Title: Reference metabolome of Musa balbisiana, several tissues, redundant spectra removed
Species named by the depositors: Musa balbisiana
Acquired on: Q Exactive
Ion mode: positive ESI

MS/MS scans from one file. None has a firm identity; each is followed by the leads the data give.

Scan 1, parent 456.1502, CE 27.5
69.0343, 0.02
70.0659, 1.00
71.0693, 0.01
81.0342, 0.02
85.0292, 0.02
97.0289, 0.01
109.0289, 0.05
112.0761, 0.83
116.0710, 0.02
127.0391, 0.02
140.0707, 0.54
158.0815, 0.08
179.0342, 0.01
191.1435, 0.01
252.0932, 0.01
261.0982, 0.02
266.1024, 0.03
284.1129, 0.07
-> Ion formula probably C20H26NO11+.
Assigned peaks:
  284.1129: C13H18NO6+ loss of C7H8O5
  158.0815: C7H12NO3+
  140.0707: C7H10NO2+
  112.0761: C6H10NO+
  109.0289: C6H5O2+
  70.0659: C4H8N+

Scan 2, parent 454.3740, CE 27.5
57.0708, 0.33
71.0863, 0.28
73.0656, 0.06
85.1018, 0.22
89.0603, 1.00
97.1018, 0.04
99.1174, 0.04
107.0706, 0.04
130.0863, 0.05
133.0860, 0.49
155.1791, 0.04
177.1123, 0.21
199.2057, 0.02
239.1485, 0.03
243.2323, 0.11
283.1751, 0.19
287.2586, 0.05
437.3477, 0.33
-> [M+NH4]+ of C23H48O7; a weak lead is CCCCCCCCCCCOCCOCCOCCOCCOCCOCCO or something close to it.
Structure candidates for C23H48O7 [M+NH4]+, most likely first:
  67% CCCCCCCCCCCOCCOCCOCCOCCOCCOCCO
  33% not listed
Assigned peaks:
  437.3477: C23H49O7+ loss of NH3
  283.1751: C12H27O7+ loss of C11H25N
  243.2323: C15H31O2+
  177.1123: C8H17O4+
  155.1791: C11H23+
  133.0860: C6H13O3+
  107.0706: C4H11O3+
  99.1174: C7H15+
  89.0603: C4H9O2+
  85.1018: C6H13+
  73.0656: C4H9O+
  71.0863: C5H11+
  57.0708: C4H9+

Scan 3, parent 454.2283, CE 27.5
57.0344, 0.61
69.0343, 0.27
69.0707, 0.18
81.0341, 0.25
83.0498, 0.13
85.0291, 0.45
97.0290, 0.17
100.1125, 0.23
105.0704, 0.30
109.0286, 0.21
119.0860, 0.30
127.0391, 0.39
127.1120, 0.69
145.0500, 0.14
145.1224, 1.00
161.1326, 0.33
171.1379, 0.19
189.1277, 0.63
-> Ion formula probably C19H36NO11+.
Assigned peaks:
  189.1277: C13H17O+
  171.1379: C10H19O2+
  161.1326: C12H17+
  145.1224: C8H17O2+
  145.0500: C6H9O4+
  127.1120: C8H15O+
  127.0391: C6H7O3+
  119.0860: C9H11+
  109.0286: C6H5O2+
  105.0704: C8H9+
  97.0290: C5H5O2+
  85.0291: C4H5O2+
  83.0498: C5H7O+
  81.0341: C5H5O+
  69.0707: C5H9+
  69.0343: C4H5O+
  57.0344: C3H5O+

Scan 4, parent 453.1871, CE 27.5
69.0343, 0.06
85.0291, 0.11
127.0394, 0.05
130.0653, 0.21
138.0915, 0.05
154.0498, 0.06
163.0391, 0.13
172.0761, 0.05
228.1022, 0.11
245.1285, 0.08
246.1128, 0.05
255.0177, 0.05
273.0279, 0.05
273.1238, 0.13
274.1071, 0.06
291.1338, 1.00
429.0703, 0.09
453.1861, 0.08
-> Ion formula probably C21H29N2O9+.
Assigned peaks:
  453.1861: C21H29N2O9+ precursor
  291.1338: C15H19N2O4+ loss of C6H10O5
  274.1071: C15H16NO4+ loss of C6H13NO5
  273.1238: C15H17N2O3+ loss of C6H12O6
  246.1128: C14H16NO3+
  245.1285: C14H17N2O2+
  228.1022: C14H14NO2+
  172.0761: C11H10NO+
  163.0391: C9H7O3+
  154.0498: C7H8NO3+
  138.0915: C8H12NO+
  130.0653: C9H8N+
  127.0394: C6H7O3+
  85.0291: C4H5O2+
  69.0343: C4H5O+

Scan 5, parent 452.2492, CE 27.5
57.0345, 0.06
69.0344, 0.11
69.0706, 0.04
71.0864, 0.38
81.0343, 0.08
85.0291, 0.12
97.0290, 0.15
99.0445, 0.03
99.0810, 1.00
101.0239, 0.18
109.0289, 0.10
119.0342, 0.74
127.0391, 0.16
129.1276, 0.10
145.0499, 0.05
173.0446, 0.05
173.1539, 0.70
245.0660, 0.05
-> Ion formula probably C20H38NO10+.
Assigned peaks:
  245.0660: C10H13O7+
  173.1539: C10H21O2+
  173.0446: C7H9O5+
  145.0499: C6H9O4+
  129.1276: C8H17O+
  127.0391: C6H7O3+
  119.0342: C4H7O4+
  109.0289: C6H5O2+
  101.0239: C4H5O3+
  99.0810: C6H11O+
  97.0290: C5H5O2+
  85.0291: C4H5O2+
  81.0343: C5H5O+
  71.0864: C5H11+
  69.0706: C5H9+
  69.0344: C4H5O+
  57.0345: C3H5O+

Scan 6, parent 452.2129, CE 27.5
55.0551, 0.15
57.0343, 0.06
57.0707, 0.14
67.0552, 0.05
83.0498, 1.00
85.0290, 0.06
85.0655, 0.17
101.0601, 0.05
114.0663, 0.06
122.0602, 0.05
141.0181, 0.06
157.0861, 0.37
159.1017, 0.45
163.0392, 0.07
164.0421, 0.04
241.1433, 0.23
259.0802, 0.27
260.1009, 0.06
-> Ion formula probably C19H34NO11+.
Assigned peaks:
  241.1433: C13H21O4+
  163.0392: C9H7O3+
  159.1017: C8H15O3+
  157.0861: C8H13O3+
  141.0181: C6H5O4+
  101.0601: C5H9O2+
  85.0655: C5H9O+
  85.0290: C4H5O2+
  83.0498: C5H7O+
  67.0552: C5H7+
  57.0707: C4H9+
  57.0343: C3H5O+
  55.0551: C4H7+

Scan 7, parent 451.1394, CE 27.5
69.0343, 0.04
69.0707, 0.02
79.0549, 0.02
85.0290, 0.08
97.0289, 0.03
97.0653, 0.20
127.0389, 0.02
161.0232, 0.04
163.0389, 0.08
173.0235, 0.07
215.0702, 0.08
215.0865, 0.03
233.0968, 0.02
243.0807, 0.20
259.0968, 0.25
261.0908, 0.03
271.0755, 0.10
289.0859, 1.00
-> Likely formula C25H22O8 ([M+H]+, ion C25H23O8+).
Assigned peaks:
  289.0859: C19H13O3+ loss of C6H10O5
  271.0755: C19H11O2+ loss of C6H12O6
  259.0968: C15H15O4+ loss of C10H8O4
  243.0807: C18H11O+
  215.0702: C13H11O3+
  163.0389: C9H7O3+
  97.0653: C6H9O+
  85.0290: C4H5O2+

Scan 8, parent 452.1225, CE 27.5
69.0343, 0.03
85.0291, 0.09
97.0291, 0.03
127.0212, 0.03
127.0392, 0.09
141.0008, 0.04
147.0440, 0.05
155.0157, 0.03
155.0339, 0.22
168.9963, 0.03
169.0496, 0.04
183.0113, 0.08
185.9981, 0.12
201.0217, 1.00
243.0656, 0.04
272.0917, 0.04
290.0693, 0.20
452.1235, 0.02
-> Ion formula probably C17H26NO11S+.
Assigned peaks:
  452.1235: C17H26NO11S+ precursor
  290.0693: C11H16NO6S+ loss of C6H10O5
  272.0917: C15H14NO4+ loss of C2H12O7S
  201.0217: C8H9O4S+
  185.9981: C7H6O4S+•
  183.0113: C8H7O3S+
  155.0339: C7H7O4+
  147.0440: C9H7O2+
  141.0008: C6H5O2S+
  127.0392: C6H7O3+
  85.0291: C4H5O2+

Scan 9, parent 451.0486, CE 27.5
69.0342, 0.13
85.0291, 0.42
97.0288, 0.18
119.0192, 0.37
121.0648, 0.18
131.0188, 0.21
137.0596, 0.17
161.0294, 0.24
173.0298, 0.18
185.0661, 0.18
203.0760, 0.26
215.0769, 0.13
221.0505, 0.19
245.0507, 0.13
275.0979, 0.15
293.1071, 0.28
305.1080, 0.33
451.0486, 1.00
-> Small ions: 121.0648 C8H9O+, 97.0288 C5H5O2+, 85.0291 C4H5O2+, 69.0342 C4H5O+. No confident formula. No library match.

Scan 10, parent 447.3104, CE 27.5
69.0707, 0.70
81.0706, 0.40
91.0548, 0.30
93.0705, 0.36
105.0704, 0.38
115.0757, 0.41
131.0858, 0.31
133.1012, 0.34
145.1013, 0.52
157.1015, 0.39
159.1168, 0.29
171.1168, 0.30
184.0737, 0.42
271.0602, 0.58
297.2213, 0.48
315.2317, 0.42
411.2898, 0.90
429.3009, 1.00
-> Mass differences fit H2O to 429.3009, 2 H2O to 411.2898. Small ions: 171.1168 C13H15+, 159.1168 C12H15+, 157.1015 C12H13+, 145.1013 C11H13+, 133.1012 C10H13+, 131.0858 C10H11+, 115.0757 C6H11O2+, 105.0704 C8H9+, 93.0705 C7H9+, 91.0548 C7H7+, 81.0706 C6H9+. Commonly read as 91.0548 (benzyl or tropylium), though other structures fit. No confident formula. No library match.

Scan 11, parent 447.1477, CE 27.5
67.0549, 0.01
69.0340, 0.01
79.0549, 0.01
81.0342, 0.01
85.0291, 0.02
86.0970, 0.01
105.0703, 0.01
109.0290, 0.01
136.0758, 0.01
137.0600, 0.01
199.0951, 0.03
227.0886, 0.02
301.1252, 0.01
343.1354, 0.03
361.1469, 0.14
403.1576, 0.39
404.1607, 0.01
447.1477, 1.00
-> Mass differences fit CO2 to 403.1576. Small ions: 85.0291 C4H5O2+. No confident formula. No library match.

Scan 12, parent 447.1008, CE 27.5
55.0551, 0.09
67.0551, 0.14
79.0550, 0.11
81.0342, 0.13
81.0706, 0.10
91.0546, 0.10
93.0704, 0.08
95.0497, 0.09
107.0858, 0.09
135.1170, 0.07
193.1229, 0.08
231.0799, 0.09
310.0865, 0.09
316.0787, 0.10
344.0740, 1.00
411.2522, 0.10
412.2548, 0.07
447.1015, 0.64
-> Formula candidates: C24H19N2O5S+, score 0.52. Top candidate: [M+H]+ of C24H18N2O5S. Under C24H19N2O5S+: peaks explained: 344.0740 C21H14NO2S+, 316.0787 C20H14NOS+, 310.0865 C21H12NO2+, 107.0858 C8H11+, 95.0497 C6H7O+, 93.0704 C7H9+, 91.0546 C7H7+, 81.0706 C6H9+, 81.0342 C5H5O+, 79.0550 C6H7+, 67.0551 C5H7+, 55.0551 C4H7+. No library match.

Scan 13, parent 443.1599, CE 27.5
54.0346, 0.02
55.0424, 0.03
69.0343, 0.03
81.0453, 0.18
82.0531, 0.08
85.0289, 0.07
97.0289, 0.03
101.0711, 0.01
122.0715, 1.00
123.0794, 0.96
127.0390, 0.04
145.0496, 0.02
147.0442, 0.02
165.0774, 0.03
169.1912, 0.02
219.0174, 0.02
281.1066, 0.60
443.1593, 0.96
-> Ion formula probably C18H27N4O7S+.
Structure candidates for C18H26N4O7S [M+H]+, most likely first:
  17% Cc1ncc(Cn2c(C)c(CCOC3OC(CO)C(O)C(O)C3O)sc2=O)c(N)n1 (in silico)
  83% not listed
Assigned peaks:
  443.1593: C18H27N4O7S+ precursor
  127.0390: C6H7O3+
  123.0794: C6H9N3+•
  122.0715: C6H8N3+
  85.0289: C4H5O2+
  81.0453: C4H5N2+

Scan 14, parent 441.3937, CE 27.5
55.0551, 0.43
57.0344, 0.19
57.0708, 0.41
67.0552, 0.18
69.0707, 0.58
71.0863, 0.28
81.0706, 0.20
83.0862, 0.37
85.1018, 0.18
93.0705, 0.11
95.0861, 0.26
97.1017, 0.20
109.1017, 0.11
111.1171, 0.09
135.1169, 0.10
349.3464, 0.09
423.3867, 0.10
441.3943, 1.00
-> Tentatively the lipid MG 24:1 (C27H52O4, [M+H]+).
Assigned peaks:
  441.3943: C27H53O4+ precursor
  349.3464: C24H45O+ loss of C3H8O3
  135.1169: C10H15+
  111.1171: C8H15+
  109.1017: C8H13+
  97.1017: C7H13+
  95.0861: C7H11+
  93.0705: C7H9+
  85.1018: C6H13+
  83.0862: C6H11+
  81.0706: C6H9+
  71.0863: C5H11+
  69.0707: C5H9+
  67.0552: C5H7+
  57.0708: C4H9+
  57.0344: C3H5O+
  55.0551: C4H7+

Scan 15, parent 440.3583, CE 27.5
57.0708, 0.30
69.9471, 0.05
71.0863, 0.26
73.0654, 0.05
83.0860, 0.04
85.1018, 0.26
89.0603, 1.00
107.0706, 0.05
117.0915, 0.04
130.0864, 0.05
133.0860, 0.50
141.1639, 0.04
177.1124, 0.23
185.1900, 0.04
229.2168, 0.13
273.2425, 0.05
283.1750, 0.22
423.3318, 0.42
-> [M+NH4]+ of C22H46O7; a weak lead is CCCCCCCCCCOCCOCCOCCOCCOCCOCCO or something close to it.
Structure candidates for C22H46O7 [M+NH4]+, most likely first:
  64% CCCCCCCCCCOCCOCCOCCOCCOCCOCCO
  6% CC(C)CCCCCCCOCCOCCOCCOCCOCCOCCO
  30% not listed
Assigned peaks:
  423.3318: C22H47O7+ loss of NH3
  283.1750: C12H27O7+ loss of C10H23N
  229.2168: C14H29O2+
  177.1124: C8H17O4+
  141.1639: C10H21+
  133.0860: C6H13O3+
  117.0915: C6H13O2+
  107.0706: C4H11O3+
  89.0603: C4H9O2+
  85.1018: C6H13+
  83.0860: C6H11+
  73.0654: C4H9O+
  71.0863: C5H11+
  57.0708: C4H9+

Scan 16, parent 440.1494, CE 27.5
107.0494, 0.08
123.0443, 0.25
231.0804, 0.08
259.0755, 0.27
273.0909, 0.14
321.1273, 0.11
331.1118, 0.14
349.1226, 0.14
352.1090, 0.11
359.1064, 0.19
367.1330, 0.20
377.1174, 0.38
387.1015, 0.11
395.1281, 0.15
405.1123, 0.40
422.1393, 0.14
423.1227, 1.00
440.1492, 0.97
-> Mass differences fit NH3 to 423.1227, H2O to 422.1393, H2O + NH3 to 405.1123, CH3NO to 395.1281. Formula candidates: C27H22NO5+, score 0.79; C19H26N3O7S+, score 0.16. Under C27H22NO5+: fragments: 423.1227 C27H19O5+, 422.1393 C27H20NO4+, 405.1123 C27H17O4+, 395.1281 C26H19O4+, 387.1015 C27H15O3+, 377.1174 C26H17O3+, 367.1330 C25H19O3+, 359.1064 C26H15O2+, 349.1226 C25H17O2+, 331.1118 C25H15O+, 321.1273 C24H17O+, 273.0909 C19H13O2+, 259.0755 C18H11O2+, 231.0804 C17H11O+, 123.0443 C7H7O2+, 107.0494 C7H7O+. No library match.

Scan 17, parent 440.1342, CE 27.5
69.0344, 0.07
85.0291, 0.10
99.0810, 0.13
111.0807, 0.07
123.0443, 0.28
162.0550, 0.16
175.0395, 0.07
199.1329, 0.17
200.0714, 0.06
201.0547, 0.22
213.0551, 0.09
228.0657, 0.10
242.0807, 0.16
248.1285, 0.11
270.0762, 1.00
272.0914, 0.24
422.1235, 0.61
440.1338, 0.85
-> Likely formula C23H21NO8 ([M+H]+, ion C23H22NO8+).
Assigned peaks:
  440.1338: C23H22NO8+ precursor
  422.1235: C23H20NO7+ loss of H2O
  270.0762: C15H12NO4+ loss of C8H10O4
  228.0657: C13H10NO3+
  213.0551: C13H9O3+
  201.0547: C12H9O3+
  200.0714: C12H10NO2+
  175.0395: C10H7O3+
  162.0550: C9H8NO2+
  123.0443: C7H7O2+
  111.0807: C7H11O+
  99.0810: C6H11O+
  85.0291: C4H5O2+
  69.0344: C4H5O+

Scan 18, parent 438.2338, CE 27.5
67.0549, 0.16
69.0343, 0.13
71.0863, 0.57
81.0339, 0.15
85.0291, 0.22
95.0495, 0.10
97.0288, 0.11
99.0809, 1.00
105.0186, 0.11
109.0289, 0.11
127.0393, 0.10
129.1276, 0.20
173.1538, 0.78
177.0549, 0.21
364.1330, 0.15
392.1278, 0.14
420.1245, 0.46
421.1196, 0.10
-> Small ions: 173.1538 C10H21O2+, 129.1276 C8H17O+, 127.0393 C6H7O3+, 109.0289 C6H5O2+, 105.0186 C3H5O4+, 99.0809 C6H11O+, 97.0288 C5H5O2+, 95.0495 C6H7O+, 85.0291 C4H5O2+, 81.0339 C5H5O+, 67.0549 C5H7+. No confident formula. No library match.

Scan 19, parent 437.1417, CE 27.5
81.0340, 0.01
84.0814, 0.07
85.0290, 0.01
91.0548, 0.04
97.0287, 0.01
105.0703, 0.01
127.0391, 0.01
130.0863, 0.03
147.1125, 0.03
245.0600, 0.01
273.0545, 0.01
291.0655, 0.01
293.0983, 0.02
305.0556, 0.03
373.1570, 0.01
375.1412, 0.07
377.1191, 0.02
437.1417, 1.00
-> Small ions: 130.0863 C6H12NO2+, 127.0391 C6H7O3+, 105.0703 C8H9+, 97.0287 C5H5O2+, 91.0548 C7H7+, 85.0290 C4H5O2+, 84.0814 C5H10N+, 81.0340 C5H5O+. Commonly read as 91.0548 (benzyl or tropylium), 84.0814 (lysine or pipecolate immonium), though other structures fit. No confident formula. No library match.

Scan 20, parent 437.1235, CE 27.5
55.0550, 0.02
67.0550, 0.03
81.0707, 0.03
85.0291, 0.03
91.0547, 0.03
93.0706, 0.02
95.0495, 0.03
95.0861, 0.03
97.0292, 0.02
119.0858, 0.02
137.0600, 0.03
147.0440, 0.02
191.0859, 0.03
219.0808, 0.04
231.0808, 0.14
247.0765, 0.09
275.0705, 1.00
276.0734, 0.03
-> Ion formula probably C24H21O8+.
Assigned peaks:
  275.0705: C18H11O3+ loss of C6H10O5
  247.0765: C17H11O2+ loss of C7H10O6
  231.0808: C17H11O+
  219.0808: C16H11O+

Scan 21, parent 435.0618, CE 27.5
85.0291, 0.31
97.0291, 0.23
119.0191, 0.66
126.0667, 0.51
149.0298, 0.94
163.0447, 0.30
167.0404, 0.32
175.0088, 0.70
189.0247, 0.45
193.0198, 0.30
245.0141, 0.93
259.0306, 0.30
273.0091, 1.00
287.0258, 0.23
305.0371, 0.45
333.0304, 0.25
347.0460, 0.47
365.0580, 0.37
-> Mass differences fit C6H10O5 to 273.0091, C6H8O6 to 259.0306. Small ions: 126.0667 C5H8N3O+, 97.0291 C5H5O2+, 85.0291 C4H5O2+. No confident formula. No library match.

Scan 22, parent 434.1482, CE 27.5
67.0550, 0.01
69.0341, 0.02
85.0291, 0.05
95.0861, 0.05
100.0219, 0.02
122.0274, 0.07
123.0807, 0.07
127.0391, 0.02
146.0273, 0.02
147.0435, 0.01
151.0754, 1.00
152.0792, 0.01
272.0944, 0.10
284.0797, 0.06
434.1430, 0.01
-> Small ions: 123.0807 C8H11O+, 95.0861 C7H11+. No confident formula. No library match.

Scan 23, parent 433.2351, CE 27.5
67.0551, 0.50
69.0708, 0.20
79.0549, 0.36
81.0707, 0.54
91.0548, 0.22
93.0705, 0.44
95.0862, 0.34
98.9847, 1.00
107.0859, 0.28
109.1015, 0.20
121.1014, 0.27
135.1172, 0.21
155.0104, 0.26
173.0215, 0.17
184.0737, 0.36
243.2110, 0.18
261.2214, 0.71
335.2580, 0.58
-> Mass differences fit H3PO4 to 335.2580. Small ions: 135.1172 C10H15+, 121.1014 C9H13+, 109.1015 C8H13+, 107.0859 C8H11+, 95.0862 C7H11+, 93.0705 C7H9+, 91.0548 C7H7+, 81.0707 C6H9+, 79.0549 C6H7+. Commonly read as 91.0548 (benzyl or tropylium), though other structures fit. No confident formula. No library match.

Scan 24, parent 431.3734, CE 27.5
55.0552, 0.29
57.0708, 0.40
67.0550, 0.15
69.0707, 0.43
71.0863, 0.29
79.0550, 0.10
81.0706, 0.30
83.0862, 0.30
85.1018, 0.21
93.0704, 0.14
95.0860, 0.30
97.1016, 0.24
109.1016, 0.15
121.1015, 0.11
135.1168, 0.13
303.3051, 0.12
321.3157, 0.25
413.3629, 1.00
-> Tentatively the lipid MG 22:0;O (C25H50O5, [M+H]+).
Assigned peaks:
  413.3629: C25H49O4+ loss of H2O
  321.3157: C22H41O+ loss of C3H10O4
  303.3051: C22H39+ loss of C3H12O5
  135.1168: C10H15+
  121.1015: C9H13+
  109.1016: C8H13+
  97.1016: C7H13+
  95.0860: C7H11+
  93.0704: C7H9+
  85.1018: C6H13+
  83.0862: C6H11+
  81.0706: C6H9+
  79.0550: C6H7+
  71.0863: C5H11+
  69.0707: C5H9+
  67.0550: C5H7+
  57.0708: C4H9+
  55.0552: C4H7+

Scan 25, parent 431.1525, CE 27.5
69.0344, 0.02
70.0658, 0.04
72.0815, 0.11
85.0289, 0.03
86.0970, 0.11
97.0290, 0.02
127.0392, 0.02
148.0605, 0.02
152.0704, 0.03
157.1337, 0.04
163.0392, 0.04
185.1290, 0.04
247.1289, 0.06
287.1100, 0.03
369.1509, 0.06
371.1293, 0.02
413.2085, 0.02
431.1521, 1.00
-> Small ions: 157.1337 C8H17N2O+, 127.0392 C6H7O3+, 97.0290 C5H5O2+, 86.0970 C5H12N+, 85.0289 C4H5O2+, 72.0815 C4H10N+, 70.0658 C4H8N+. Commonly read as 86.0970 (leucine or isoleucine immonium), 70.0658 (proline immonium), though other structures fit. Formula candidates: C15H23N6O9+, score 0.14. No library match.
